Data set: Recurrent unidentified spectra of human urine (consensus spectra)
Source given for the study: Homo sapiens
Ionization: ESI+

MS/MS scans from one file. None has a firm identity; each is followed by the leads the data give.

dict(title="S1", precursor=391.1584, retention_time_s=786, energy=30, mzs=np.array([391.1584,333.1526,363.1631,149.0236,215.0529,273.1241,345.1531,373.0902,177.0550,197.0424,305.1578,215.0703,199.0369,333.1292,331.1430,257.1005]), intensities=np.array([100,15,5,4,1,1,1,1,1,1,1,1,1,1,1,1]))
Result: Formula candidates: C15H28NaO10+ (81% of fragment height); C21H27O5S+ (77% of fragment height). Mass differences fit CO to 363.1631.

dict(title="S2", precursor=369.1188, retention_time_s=786, energy=30, mzs=np.array([177.0550,193.0855,103.0394,73.0287,193.0432,163.0393]), intensities=np.array([100,4,4,4,3,3]), ann=["C10H9O3+ (loss of C7H12O6)","C11H13O3+ (loss of C6H8O6)","","","",""])
Result: [M+H]+ of C17H20O9; best candidate, uncertain: Methyl chlorogenate, COC(=O)C1(O)CC(O)C(O)C(OC(=O)C=Cc2ccc(O)c(O)c2)C1.
Candidates for C17H20O9 [M+H]+, with the chance of each: Methyl chlorogenate, COC(=O)C1(O)CC(O)C(O)C(OC(=O)C=Cc2ccc(O)c(O)c2)C1 (0.57); COc1ccc(C=CC(=O)OC2CC(O)(C(=O)O)CC(O)C2O)cc1O (0.09); 3-O-caffeoyl-1-methylquinic acid, COC1(C(=O)O)CC(O)C(O)C(OC(=O)C=Cc2ccc(O)c(O)c2)C1 (0.04); COc1ccc(C=CC(=O)OC2C(O)CC(O)(C(=O)O)CC2O)cc1O (0.03); something else (0.27)

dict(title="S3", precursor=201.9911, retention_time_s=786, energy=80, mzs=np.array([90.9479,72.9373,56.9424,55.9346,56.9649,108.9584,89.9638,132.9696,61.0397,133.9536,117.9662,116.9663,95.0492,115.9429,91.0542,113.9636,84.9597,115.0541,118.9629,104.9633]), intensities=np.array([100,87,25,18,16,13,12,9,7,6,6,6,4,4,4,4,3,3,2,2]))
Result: Reads as inorganic or metal-containing ion.

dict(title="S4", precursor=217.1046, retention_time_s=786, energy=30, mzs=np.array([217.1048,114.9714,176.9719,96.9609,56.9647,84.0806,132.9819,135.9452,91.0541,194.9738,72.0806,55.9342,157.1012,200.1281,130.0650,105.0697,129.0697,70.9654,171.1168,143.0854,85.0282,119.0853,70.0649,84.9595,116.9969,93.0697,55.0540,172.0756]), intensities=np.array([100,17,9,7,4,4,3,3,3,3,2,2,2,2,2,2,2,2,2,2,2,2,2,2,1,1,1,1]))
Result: Low-mass fragments fit 171.1168 C13H15+, 157.1012 C12H13+, 143.0854 C11H11+, 129.0697 C10H9+, 119.0853 C9H11+, 105.0697 C8H9+, 93.0697 C7H9+, 91.0541 C7H7+, 84.0806 C5H10N+, 72.0806 C4H10N+, 70.0649 C4H8N+, 55.0540 C4H7+. Often a marker: 91.0541 (benzyl or tropylium), 84.0806 (lysine or pipecolate immonium); isomers are possible.

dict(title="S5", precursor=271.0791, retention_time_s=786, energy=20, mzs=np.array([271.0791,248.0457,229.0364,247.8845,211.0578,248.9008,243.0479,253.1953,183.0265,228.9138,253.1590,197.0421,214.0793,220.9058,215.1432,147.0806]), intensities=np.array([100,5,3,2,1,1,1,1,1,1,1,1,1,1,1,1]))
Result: Ion C10H16NaO7+, likely [M+Na]+ of C10H16O7; structure open.

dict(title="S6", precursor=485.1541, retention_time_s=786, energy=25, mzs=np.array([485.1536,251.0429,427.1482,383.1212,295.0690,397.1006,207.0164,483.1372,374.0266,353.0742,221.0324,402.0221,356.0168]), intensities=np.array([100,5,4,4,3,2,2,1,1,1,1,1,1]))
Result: Formula candidates: C22H26N2NaO9+ (85% of fragment height).

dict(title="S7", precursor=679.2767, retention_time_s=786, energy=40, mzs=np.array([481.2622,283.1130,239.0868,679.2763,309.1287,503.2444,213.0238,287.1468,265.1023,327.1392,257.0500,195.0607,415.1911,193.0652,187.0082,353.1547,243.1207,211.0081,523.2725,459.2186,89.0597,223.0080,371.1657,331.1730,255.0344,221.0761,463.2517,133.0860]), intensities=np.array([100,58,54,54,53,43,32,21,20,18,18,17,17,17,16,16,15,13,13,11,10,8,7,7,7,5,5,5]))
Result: Mass differences fit C6H8O6 to 503.2444. Low-mass fragments fit 89.0597 C4H9O2+.

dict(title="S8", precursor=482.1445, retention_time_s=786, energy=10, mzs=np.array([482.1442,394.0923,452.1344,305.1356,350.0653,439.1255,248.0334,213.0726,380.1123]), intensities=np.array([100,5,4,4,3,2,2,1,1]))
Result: Formula candidates: C17H28N3O11S+ (100% of fragment height). Mass differences fit CH2O to 452.1344.

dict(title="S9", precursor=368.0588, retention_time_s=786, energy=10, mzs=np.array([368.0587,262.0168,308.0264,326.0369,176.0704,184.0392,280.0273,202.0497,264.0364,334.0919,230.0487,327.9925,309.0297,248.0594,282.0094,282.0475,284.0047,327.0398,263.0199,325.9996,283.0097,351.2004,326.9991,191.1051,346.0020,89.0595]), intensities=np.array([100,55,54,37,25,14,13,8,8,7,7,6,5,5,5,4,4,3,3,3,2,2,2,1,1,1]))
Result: Formula candidates: C11H18N3O7S2+ (75% of fragment height).

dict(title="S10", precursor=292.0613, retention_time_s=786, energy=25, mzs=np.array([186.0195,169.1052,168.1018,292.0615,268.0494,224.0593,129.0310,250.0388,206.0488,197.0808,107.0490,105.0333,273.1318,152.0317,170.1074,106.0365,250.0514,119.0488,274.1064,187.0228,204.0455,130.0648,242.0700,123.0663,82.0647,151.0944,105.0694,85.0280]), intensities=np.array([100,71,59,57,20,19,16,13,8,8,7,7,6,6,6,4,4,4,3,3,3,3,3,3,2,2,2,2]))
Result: Low-mass fragments fit 107.0490 C7H7O+, 105.0333 C7H5O+.

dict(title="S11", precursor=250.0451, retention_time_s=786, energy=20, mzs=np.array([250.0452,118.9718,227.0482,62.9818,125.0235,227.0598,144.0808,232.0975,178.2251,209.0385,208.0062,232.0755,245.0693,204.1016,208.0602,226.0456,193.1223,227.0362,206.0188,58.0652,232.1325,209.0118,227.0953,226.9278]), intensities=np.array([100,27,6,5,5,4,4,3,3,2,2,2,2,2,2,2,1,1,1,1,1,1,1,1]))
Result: Low-mass fragments fit 125.0235 C6H5O3+.

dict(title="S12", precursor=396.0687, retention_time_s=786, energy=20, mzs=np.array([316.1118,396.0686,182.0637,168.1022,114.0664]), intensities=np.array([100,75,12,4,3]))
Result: Formula candidates: C16H18N3O5S2+ (100% of fragment height). The first would be C16H17N3O5S2 as [M+H]+. If C16H18N3O5S2+: peaks explained: 316.1118 C16H18N3O2S+, 182.0637 C9H12NOS+. Mass differences fit SO3 to 316.1118.

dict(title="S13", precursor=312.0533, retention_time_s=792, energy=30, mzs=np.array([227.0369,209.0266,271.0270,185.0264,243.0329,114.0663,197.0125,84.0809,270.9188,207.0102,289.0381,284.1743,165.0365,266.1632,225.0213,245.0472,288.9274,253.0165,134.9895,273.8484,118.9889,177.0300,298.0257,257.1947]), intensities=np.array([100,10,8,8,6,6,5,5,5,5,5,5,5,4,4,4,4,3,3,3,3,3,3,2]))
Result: Low-mass fragments fit 84.0809 C5H10N+.

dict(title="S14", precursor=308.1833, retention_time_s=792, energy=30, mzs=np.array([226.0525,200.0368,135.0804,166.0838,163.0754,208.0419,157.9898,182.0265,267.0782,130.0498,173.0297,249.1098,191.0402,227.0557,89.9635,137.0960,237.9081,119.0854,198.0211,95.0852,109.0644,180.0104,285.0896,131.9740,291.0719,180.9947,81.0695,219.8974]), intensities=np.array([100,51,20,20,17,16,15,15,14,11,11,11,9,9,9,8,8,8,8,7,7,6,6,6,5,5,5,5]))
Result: Ion formula probably C15H27NNaO4+. A better scan would help confirm this. Much of the strong signal is not assigned to this ion.

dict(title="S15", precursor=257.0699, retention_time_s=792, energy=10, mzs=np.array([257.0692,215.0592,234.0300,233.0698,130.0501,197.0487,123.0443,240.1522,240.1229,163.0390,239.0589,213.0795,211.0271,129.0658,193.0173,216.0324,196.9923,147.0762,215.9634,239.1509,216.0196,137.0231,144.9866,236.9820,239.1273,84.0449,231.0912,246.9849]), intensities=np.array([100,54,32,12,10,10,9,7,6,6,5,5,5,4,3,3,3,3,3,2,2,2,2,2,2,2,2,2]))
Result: Mass differences fit H2O to 239.0589, C2H2O to 215.0592, C2H4O2 to 197.0487. Low-mass fragments fit 130.0501 C5H8NO3+, 129.0658 C5H9N2O2+, 123.0443 C7H7O2+.

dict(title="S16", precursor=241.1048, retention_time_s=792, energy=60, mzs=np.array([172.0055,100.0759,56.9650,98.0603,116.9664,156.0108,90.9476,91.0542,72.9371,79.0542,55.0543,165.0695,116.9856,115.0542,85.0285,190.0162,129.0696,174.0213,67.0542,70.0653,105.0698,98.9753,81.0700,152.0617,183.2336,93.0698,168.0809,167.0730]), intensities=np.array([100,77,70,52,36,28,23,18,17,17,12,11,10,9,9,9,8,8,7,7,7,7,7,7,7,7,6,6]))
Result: Low-mass fragments fit 115.0542 C9H7+, 105.0698 C8H9+, 100.0759 C5H10NO+, 98.0603 C5H8NO+, 91.0542 C7H7+, 85.0285 C4H5O2+, 81.0700 C6H9+, 79.0542 C6H7+, 70.0653 C4H8N+, 67.0542 C5H7+, 55.0543 C4H7+. Often a marker: 91.0542 (benzyl or tropylium); isomers are possible.

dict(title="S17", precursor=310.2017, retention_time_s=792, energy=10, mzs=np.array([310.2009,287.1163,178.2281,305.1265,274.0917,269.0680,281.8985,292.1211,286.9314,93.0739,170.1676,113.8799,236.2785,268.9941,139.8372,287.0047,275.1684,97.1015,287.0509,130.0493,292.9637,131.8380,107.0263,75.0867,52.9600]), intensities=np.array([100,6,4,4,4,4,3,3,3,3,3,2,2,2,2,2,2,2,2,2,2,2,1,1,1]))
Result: Ion formula probably C17H28NO4+.

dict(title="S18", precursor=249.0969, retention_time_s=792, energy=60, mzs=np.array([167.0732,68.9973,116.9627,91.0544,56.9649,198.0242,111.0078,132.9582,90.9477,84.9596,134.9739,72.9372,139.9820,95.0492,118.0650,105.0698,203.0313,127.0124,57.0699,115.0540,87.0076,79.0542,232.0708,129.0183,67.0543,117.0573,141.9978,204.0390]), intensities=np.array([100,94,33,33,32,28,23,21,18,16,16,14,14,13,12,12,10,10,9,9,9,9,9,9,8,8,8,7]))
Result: Low-mass fragments fit 129.0183 C5H5O4+, 118.0650 C8H8N+, 95.0492 C6H7O+, 87.0076 C3H3O3+, 79.0542 C6H7+, 67.0543 C5H7+, 57.0699 C4H9+.

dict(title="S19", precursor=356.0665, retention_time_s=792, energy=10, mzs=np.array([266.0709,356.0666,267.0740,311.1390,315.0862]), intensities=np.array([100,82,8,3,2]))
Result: Unknown.
